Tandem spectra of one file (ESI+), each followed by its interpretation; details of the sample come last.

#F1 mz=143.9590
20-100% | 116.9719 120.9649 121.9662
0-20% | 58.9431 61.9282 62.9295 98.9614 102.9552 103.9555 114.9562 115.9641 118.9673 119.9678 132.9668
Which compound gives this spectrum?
Likely inorganic or metal-containing ion. Observed at 9.6 min.

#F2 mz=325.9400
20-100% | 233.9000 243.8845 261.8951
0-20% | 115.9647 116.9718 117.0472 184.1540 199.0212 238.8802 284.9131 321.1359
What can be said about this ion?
Likely inorganic or metal-containing ion. Observed at 9.6 min.

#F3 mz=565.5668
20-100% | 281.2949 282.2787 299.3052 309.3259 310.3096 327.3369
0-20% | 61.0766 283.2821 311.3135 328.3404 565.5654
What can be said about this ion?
Likely N-[2-(hexadecanoylamino)ethyl]octadecanamide, CCCCCCCCCCCCCCCCCC(=O)NCCNC(=O)CCCCCCCCCCCCCCC or a close isomer (C36H72N2O2, [M+H]+). Likely class: Fatty Acyls. Observed at 9.6 min.
Assigned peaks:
- m/z 565.5654 C36H73N2O2+ (precursor)
- m/z 327.3369 C20H43N2O+
- m/z 310.3096 C20H40NO+
- m/z 309.3259 C20H41N2+
- m/z 299.3052 C18H39N2O+
- m/z 282.2787 C18H36NO+
- m/z 281.2949 C18H37N2+
Chance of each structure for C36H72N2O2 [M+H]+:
- N-[2-(hexadecanoylamino)ethyl]octadecanamide, CCCCCCCCCCCCCCCCCC(=O)NCCNC(=O)CCCCCCCCCCCCCCC (0.73)
- other (0.27)

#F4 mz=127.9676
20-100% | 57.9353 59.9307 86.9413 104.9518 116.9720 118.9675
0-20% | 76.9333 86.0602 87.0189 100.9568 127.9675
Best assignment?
Likely inorganic or metal-containing ion. Observed at 9.7 min.

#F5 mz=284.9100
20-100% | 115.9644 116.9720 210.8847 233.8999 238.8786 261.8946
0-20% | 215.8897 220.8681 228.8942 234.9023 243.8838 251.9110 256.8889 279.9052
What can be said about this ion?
Likely inorganic or metal-containing ion. Observed at 9.7 min.

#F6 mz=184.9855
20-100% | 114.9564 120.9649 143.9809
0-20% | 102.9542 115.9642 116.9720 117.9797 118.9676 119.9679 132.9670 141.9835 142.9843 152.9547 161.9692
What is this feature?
Likely inorganic or metal-containing ion. Observed at 9.7 min.

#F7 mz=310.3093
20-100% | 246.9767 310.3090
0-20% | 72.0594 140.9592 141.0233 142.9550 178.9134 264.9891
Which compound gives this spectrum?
Composition C20H40NO+; not identified further. May be an in-source fragment. Observed at 9.7 min.

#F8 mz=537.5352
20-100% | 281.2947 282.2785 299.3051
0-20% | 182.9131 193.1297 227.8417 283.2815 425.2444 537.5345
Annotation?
[M+H]+ of C34H68N2O2; a weak lead is N-[2-(hexadecanoylamino)ethyl]hexadecanamide, CCCCCCCCCCCCCCCC(=O)NCCNC(=O)CCCCCCCCCCCCCCC or something close to it. Likely class: Fatty Acyls. Observed at 9.8 min.
Assigned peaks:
- m/z 537.5345 C34H69N2O2+ (precursor)
- m/z 299.3051 C18H39N2O+
- m/z 282.2785 C18H36NO+
- m/z 281.2947 C18H37N2+
Chance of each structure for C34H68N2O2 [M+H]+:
- N-[2-(hexadecanoylamino)ethyl]hexadecanamide, CCCCCCCCCCCCCCCC(=O)NCCNC(=O)CCCCCCCCCCCCCCC (0.68)
- other (0.32)

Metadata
Sample origin: Mus musculus
Mass spectrometer: Q Exactive
Preparation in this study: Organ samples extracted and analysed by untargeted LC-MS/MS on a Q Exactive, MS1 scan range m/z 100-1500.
Sex: female
Title: ABX 3D Mouse Plates 22-28
MassIVE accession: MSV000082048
